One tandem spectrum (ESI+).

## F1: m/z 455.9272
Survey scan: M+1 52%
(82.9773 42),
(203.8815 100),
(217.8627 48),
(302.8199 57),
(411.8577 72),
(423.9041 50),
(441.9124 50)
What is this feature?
Reads as inorganic or metal-containing ion. tR 12.1 min. Collision energy 32.

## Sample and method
Source: Homo sapiens
Mass spectrometer: Thermo Q Exactive HF-X Orbitrap
Sample: material: seminal plasma; clinical group: low semen quality; birth outcome: Live birth; seminal quality: LSQ
Data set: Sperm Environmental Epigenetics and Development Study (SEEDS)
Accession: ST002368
